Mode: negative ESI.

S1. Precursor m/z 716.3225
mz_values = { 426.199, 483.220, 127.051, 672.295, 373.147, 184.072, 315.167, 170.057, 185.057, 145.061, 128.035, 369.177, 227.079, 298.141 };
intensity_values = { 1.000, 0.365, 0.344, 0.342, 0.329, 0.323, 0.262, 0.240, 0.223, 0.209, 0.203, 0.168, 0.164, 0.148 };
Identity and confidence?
Fragments with one fitting formula: 170.057 C6H8N3O3-, 145.061 C5H9N2O3-, 128.035 C5H6NO3-, 127.051 C5H7N2O2-. Ranked ion formulas (unconfirmed): C28H46N9O13- 0.22. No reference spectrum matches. CE 30.

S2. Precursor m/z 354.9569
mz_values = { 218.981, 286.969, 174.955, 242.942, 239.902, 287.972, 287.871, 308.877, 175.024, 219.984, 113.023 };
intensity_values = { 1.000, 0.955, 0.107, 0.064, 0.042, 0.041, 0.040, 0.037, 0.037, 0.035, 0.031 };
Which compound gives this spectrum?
Likely inorganic or metal-containing ion. CE 10.

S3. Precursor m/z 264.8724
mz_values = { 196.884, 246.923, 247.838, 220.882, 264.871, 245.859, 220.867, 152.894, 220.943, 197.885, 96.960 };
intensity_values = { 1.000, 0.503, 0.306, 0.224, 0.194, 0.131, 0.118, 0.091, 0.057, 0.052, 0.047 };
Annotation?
Likely inorganic or metal-containing ion. CE 10.

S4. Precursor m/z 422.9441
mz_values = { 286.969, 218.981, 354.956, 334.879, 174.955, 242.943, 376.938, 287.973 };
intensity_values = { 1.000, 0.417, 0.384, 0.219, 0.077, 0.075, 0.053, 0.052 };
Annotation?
Likely inorganic or metal-containing ion. CE 10.

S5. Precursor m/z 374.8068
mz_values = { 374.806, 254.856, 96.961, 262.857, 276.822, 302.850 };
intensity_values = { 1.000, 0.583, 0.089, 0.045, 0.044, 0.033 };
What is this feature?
Likely inorganic or metal-containing ion. CE 20.

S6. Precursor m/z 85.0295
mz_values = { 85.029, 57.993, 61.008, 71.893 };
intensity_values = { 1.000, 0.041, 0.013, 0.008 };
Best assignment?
Best ion formula, uncertain: C4H5O2-. CE 25.

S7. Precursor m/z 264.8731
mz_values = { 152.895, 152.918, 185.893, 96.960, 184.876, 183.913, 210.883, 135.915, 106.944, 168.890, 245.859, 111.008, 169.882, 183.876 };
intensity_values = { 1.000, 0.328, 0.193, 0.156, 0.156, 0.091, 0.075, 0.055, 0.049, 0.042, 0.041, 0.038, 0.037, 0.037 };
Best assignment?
Likely inorganic or metal-containing ion. CE 50.

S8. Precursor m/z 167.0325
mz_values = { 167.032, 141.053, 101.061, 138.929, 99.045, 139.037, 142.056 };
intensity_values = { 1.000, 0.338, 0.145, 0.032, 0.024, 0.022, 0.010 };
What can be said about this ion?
Fragments with one fitting formula: 99.045 C5H7O2-. No confident formula. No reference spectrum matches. CE 20.

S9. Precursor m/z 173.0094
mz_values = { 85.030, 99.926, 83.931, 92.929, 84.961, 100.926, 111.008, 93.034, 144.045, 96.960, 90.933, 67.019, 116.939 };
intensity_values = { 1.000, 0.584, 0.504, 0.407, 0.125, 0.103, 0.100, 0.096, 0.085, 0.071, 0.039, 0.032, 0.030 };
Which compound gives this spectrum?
Ion C6H5O6-, likely [M-H]- of C6H6O6; structure open. Some main peaks are unassigned, so the spectrum may be mixed. CE 50.

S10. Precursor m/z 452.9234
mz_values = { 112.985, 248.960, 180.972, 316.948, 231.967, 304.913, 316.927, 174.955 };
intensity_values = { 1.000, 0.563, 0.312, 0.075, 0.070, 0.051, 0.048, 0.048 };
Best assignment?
Likely inorganic or metal-containing ion. CE 20.

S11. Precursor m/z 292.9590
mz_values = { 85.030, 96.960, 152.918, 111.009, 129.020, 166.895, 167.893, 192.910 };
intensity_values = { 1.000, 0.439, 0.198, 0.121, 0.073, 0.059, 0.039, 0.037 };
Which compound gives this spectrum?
Fragments with one fitting formula: 85.030 C4H5O2-. No confident formula. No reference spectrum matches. CE 50.

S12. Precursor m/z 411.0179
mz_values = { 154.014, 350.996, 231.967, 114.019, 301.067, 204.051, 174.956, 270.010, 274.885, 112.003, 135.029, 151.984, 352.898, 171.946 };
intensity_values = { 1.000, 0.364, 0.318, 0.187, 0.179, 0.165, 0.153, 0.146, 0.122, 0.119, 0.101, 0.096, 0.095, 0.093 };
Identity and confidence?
Losses from the precursor: C2H4O2 to 350.996. Fragments with one fitting formula: 154.014 C6H4NO4-, 114.019 C4H4NO3-. No confident formula. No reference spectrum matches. CE 20.

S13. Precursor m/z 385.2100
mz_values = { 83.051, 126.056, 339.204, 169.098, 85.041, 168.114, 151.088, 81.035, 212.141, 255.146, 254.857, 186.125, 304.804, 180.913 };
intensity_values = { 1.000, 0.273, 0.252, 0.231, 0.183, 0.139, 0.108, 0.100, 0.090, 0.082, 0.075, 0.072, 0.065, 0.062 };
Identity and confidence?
Losses from the precursor: CH2O2 to 339.204. Fragments with one fitting formula: 169.098 C8H13N2O2-, 151.088 C8H11N2O-, 126.056 C6H8NO2-, 85.041 C3H5N2O-, 83.051 C5H7O-, 81.035 C5H5O-. Ranked ion formulas (unconfirmed): C17H29N4O6- 0.34. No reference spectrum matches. CE 50.

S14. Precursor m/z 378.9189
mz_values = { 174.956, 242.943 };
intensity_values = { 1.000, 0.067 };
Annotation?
Likely inorganic or metal-containing ion. CE 25.

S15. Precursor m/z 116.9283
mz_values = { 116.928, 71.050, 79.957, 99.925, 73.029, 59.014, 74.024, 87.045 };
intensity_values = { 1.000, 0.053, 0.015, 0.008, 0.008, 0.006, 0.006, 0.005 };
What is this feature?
No confident formula. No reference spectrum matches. CE 10.

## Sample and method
Source given for the study: Homo sapiens
Title: Recurrent unidentified spectra of human plasma (consensus spectra)
